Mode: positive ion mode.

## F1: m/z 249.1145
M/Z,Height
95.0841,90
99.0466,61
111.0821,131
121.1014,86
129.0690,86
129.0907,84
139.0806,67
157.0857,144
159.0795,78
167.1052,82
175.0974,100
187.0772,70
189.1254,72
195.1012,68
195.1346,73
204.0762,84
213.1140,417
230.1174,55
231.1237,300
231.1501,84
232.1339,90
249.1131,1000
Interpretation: Best ion formula, uncertain: C14H17O4+. This scan alone may not settle the call. Eluted at 2.7 min.

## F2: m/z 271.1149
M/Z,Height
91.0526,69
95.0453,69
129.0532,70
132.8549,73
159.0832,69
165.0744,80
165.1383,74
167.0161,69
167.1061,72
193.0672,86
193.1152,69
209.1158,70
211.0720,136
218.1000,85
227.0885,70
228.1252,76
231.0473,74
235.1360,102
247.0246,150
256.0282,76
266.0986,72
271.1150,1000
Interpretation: Best ion formula, uncertain: C11H20NaO6+. Another ion of the same compound would help confirm this. Eluted at 2.7 min.

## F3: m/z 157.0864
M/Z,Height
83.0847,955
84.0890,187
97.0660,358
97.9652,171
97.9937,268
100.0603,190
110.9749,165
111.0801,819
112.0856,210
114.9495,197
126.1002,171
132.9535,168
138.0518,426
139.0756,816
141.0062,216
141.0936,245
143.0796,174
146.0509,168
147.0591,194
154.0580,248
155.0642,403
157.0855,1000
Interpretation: Composition C8H13O3+; not identified further. Much of the strong signal is not assigned to this ion. Eluted at 2.8 min.

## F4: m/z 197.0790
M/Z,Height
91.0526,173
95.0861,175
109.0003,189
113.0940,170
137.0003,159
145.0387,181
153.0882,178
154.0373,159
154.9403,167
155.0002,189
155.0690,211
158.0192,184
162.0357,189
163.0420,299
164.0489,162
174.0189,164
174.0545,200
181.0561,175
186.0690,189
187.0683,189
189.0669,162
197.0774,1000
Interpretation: Composition C8H14NaO4+; not identified further. Another ion of the same compound would help confirm this. Much of the strong signal is not assigned to this ion. Eluted at 2.8 min.

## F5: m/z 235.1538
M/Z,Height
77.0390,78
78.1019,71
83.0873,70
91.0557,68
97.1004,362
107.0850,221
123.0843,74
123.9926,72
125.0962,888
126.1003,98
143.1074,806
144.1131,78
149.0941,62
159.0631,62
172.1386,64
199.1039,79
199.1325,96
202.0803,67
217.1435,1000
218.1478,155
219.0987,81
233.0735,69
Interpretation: A weak lead: MG 8:0;O, C11H22O5, [M+H]+. (p = 0.77). Eluted at 2.8 min.
Assigned peaks: 77.0390 C6H5+ | 91.0557 C7H7+ | 97.1004 C7H13+ | 107.0850 C8H11+ | 125.0962 C8H13O+ | 143.1074 C8H15O2+ (loss of C3H8O3) | 199.1325 C11H19O3+ (loss of 2 H2O) | 217.1435 C11H21O4+ (loss of H2O)

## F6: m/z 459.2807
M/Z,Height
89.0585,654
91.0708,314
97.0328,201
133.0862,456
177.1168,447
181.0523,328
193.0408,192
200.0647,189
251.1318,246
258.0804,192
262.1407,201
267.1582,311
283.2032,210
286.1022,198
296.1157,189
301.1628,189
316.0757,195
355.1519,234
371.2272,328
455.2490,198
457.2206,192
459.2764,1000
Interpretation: Composition C20H43O11+; not identified further. This scan alone may not settle the call. Much of the strong signal is not assigned to this ion. Eluted at 2.8 min.

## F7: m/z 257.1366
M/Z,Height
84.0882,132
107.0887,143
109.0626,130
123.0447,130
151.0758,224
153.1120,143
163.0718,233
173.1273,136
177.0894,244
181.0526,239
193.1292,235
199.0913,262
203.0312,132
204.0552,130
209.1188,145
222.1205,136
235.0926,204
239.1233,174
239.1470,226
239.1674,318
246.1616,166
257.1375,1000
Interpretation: Best ion formula, uncertain: C13H21O5+. Another ion of the same compound would help confirm this. Much of the strong signal is not assigned to this ion. Eluted at 2.8 min.

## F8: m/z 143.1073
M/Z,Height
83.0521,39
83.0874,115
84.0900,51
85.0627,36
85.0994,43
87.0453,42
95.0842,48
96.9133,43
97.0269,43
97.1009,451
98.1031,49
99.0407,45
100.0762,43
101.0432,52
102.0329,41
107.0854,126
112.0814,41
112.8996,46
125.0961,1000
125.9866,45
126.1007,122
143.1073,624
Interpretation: Likely formula C8H14O2 ([M+H]+, ion C8H15O2+). This scan alone may not settle the call. (p = 0.91). Eluted at 2.8 min.
Assigned peaks: 87.0453 C4H7O2+ (loss of C4H8) | 95.0842 C7H11+ (loss of CH4O2) | 97.1009 C7H13+ (loss of CH2O2) | 107.0854 C8H11+ (loss of 2 H2O) | 125.0961 C8H13O+ (loss of H2O) | 143.1073 precursor
Candidates for C8H14O2 [M+H]+, with the chance of each: gamma-Octanolactone, CCCCC1CCC(=O)O1 (0.09) | CCCC1CCCC(=O)O1 (0.04) | something else (0.87)

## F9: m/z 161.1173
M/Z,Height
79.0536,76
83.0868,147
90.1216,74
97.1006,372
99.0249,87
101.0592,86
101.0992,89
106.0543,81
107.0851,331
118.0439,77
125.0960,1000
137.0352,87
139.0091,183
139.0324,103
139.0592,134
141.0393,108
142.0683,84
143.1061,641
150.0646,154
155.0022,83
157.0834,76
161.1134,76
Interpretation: Likely formula C8H16O3 ([M+H]+, ion C8H17O3+). This scan alone may not settle the call. (p = 0.86). Eluted at 2.8 min.
Assigned peaks: 79.0536 C6H7+ (loss of C2H10O3) | 83.0868 C6H11+ (loss of C2H6O3) | 97.1006 C7H13+ (loss of CH2O2 + H2O) | 101.0592 C5H9O2+ (loss of C3H8O) | 107.0851 C8H11+ (loss of 3 H2O) | 125.0960 C8H13O+ (loss of 2 H2O) | 143.1061 C8H15O2+ (loss of H2O)
Candidates for C8H16O3 [M+H]+, with the chance of each: 3-Hydroxyoctanoic acid, CCCCCC(O)CC(=O)O (0.15) | 1,2-dihydroxy-5-methylheptan-4-one, CCC(C)C(=O)CC(O)CO (0.12) | 2,6-dihydroxy-2-methylheptan-3-one, CC(O)CCC(=O)C(C)(C)O (0.04) | something else (0.69)

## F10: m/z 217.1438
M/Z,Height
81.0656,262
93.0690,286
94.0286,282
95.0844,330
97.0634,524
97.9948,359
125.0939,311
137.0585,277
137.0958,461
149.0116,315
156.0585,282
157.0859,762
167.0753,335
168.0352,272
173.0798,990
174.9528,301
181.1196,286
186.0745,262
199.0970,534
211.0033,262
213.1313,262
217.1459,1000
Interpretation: Composition C11H21O4+; not identified further. Another ion of the same compound would help confirm this. Eluted at 2.8 min.

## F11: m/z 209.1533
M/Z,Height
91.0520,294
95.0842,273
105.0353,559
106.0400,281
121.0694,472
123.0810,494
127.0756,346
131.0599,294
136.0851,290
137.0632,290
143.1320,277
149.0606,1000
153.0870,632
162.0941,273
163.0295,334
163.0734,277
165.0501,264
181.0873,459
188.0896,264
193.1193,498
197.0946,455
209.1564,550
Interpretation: Best ion formula, uncertain: C13H21O2+. This scan alone may not settle the call. Much of the strong signal is not assigned to this ion. Eluted at 2.9 min.

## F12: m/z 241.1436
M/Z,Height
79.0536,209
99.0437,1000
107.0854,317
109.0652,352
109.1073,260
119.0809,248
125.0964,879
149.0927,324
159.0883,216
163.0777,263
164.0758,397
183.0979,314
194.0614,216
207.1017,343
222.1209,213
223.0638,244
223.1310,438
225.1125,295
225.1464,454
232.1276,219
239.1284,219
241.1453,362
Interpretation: Best ion formula, uncertain: C13H21O4+. Much of the strong signal is not assigned to this ion. Eluted at 2.9 min.

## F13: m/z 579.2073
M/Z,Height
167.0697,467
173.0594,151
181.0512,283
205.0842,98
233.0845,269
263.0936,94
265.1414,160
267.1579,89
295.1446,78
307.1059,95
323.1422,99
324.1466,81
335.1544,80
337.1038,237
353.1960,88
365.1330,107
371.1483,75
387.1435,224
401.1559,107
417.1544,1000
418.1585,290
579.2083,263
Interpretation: Best ion formula, uncertain: C28H35O13+. Another ion of the same compound would help confirm this. (p = 0.77). Eluted at 2.9 min.
Assigned peaks: 167.0697 C9H11O3+ | 173.0594 C11H9O2+ | 181.0512 C9H9O4+ | 205.0842 C12H13O3+ | 263.0936 C14H15O5+ | 265.1414 C15H21O4+ | 267.1579 C15H23O4+ | 353.1960 C19H29O6+ | 371.1483 C21H23O6+ | 387.1435 C21H23O7+ | 417.1544 C22H25O8+ | 579.2083 precursor

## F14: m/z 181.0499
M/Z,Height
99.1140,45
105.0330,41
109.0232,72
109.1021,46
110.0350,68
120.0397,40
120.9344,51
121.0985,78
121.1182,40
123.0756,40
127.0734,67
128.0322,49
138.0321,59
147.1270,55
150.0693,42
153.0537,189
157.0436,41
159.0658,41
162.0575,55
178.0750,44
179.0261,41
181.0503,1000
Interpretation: Composition C9H9O4+; not identified further. Eluted at 2.9 min.

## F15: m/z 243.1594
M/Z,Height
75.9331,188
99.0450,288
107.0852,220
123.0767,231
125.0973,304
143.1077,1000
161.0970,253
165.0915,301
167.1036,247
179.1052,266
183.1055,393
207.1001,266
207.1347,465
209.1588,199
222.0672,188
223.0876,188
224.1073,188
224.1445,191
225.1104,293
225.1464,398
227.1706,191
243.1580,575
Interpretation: Best ion formula, uncertain: C13H23O4+. Eluted at 2.9 min.

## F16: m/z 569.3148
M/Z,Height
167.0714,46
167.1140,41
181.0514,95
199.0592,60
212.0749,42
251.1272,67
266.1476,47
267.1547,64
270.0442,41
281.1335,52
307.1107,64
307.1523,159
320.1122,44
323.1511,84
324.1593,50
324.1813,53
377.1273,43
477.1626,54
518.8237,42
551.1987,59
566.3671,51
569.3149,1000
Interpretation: Best ion formula, uncertain: C24H50NaO13+. Another ion of the same compound would help confirm this. Eluted at 3.0 min.

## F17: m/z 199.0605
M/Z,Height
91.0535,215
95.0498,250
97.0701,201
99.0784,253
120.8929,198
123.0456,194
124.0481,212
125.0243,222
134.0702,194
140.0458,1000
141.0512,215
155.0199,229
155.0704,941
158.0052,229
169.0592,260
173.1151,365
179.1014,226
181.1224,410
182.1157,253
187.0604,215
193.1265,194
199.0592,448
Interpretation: Composition C9H11O5+; not identified further. Much of the strong signal is not assigned to this ion. Eluted at 3.0 min.

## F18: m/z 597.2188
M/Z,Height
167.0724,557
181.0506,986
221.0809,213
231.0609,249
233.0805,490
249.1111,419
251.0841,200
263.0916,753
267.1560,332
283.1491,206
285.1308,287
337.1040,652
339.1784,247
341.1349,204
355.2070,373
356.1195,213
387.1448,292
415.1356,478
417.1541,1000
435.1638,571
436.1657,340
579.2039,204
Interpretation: Best ion formula, uncertain: C28H37O14+. (p = 0.81). Eluted at 3.0 min.
Assigned peaks: 181.0506 C9H9O4+ | 221.0809 C12H13O4+ | 233.0805 C13H13O4+ | 249.1111 C14H17O4+ | 251.0841 C20H11+ | 263.0916 C14H15O5+ | 283.1491 C22H19+ | 285.1308 C14H21O6+ | 339.1784 C18H27O6+ | 355.2070 C26H27O+ | 387.1448 C21H23O7+ | 415.1356 C22H23O8+ | 417.1541 C22H25O8+ | 435.1638 C22H27O9+ | 579.2039 C28H35O13+ (loss of H2O)
Candidates for C28H36O14 [M+H]+, with the chance of each: COc1cc(C(=O)C2COC(c3cc(OC)c(OC4OC(CO)C(O)C(O)C4O)c(OC)c3)C2CO)cc(OC)c1O (0.07) | COc1cc(C(=O)C2COC(c3cc(OC)c(O)c(OC)c3)C2COC2OC(CO)C(O)C(O)C2O)cc(OC)c1O (0.04) | COc1cc(C2OCC(C(=O)c3c(OC)cc(OC4OC(CO)C(O)C(O)C4O)cc3OC)C2CO)cc(OC)c1O (0.04) | something else (0.85)

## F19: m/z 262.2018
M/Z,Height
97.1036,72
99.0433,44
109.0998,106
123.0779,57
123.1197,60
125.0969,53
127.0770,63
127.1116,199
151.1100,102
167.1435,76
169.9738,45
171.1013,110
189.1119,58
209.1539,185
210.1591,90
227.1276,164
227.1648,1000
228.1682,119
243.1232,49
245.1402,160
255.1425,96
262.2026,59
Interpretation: Best ion formula, uncertain: C13H28NO4+. This scan alone may not settle the call. (p = 0.79). Eluted at 3.0 min.
Assigned peaks: 99.0433 C5H7O2+ | 109.0998 C8H13+ | 125.0969 C8H13O+ | 127.0770 C7H11O2+ | 127.1116 C8H15O+ | 167.1435 C11H19O+ (loss of C2H9NO3) | 189.1119 C9H17O4+ (loss of C4H11N) | 209.1539 C13H21O2+ (loss of 2 H2O + NH3) | 227.1648 C13H23O3+ (loss of H2O + NH3) | 262.2026 precursor

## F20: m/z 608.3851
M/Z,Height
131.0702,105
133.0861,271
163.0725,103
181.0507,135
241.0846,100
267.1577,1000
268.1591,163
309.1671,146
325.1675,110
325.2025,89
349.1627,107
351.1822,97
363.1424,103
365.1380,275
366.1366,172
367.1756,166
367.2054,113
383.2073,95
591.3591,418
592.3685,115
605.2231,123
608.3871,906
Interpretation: Best ion formula, uncertain: C26H58NO14+. Another ion of the same compound would help confirm this. (p = 0.54). Eluted at 3.0 min.
Assigned peaks: 131.0702 C6H11O3+ | 133.0861 C6H13O3+ | 181.0507 C9H9O4+ | 241.0846 C15H13O3+ | 267.1577 C15H23O4+ | 309.1671 C17H25O5+ | 325.2025 C18H29O5+ | 591.3591 C26H55O14+ (loss of NH3) | 608.3871 precursor

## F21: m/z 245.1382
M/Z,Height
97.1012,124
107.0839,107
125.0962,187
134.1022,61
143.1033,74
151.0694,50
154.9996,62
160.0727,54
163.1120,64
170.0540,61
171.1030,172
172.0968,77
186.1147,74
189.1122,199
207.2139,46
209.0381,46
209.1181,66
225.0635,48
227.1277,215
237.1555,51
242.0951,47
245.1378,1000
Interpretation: Best ion formula, uncertain: C12H21O5+. Eluted at 3.0 min.

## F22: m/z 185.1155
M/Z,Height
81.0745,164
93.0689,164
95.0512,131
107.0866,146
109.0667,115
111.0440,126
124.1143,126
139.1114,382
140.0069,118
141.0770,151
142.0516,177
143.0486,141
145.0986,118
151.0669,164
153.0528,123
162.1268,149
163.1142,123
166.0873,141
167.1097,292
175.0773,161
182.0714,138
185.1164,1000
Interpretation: No confident match or formula. Eluted at 3.1 min.

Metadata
Species: Homo sapiens
Mass spectrometer: maXis (Bruker Daltonics maXis series)
Preparation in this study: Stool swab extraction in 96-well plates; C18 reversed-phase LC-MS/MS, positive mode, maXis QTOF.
Sample metadata: material: human stool
Data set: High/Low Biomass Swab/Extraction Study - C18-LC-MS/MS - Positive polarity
